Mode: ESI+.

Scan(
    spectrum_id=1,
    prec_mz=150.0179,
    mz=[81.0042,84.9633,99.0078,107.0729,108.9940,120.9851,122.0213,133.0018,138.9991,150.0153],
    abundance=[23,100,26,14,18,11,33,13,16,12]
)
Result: Unknown. Observed at 2.0 min.

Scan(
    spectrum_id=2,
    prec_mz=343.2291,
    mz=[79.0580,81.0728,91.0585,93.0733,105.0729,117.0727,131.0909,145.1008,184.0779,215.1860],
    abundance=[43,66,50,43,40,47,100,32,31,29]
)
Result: Best ion formula, uncertain: C22H31O3+. Some main peaks are unassigned, so the spectrum may be mixed. Observed at 2.9 min.

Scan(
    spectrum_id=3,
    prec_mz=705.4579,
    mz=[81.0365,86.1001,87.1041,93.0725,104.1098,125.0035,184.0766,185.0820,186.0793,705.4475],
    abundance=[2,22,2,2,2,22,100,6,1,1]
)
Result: Best ion formula, uncertain: C36H67NO10P+. What was isolated is the M+1 isotope of that ion. Observed at 3.7 min.

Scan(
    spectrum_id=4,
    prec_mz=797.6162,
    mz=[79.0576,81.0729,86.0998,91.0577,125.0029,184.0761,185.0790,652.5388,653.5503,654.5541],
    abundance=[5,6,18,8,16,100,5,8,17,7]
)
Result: Best ion formula, uncertain: C45H86N2O7P+. Another ion of the same compound would help confirm this. Observed at 6.5 min.

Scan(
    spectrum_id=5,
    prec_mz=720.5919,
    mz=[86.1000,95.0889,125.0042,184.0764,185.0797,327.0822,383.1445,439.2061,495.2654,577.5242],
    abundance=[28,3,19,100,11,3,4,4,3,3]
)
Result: Likely formula C40H82NO7P ([M+H]+, ion C40H83NO7P+). Class: Glycerophospholipids. This scan alone may not settle the call. Observed at 7.3 min.

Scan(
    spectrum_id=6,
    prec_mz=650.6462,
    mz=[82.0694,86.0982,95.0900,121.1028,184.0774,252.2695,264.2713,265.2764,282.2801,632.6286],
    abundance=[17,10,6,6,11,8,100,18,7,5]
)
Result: Composition C42H84NO3+; not identified further. This scan alone may not settle the call. Some main peaks are unassigned, so the spectrum may be mixed. Observed at 8.3 min.

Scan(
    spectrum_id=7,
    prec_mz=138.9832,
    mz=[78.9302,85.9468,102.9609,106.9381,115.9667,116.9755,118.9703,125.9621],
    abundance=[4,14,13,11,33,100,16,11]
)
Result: Likely inorganic or metal-containing ion. Observed at 8.9 min.

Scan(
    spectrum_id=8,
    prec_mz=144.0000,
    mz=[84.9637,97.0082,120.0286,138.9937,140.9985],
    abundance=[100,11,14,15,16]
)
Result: Likely inorganic or metal-containing ion. Observed at 10.4 min.

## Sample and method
Species: Mus musculus
Instrument: maXis
Health: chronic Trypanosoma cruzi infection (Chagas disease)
Material: heart tissue
Study: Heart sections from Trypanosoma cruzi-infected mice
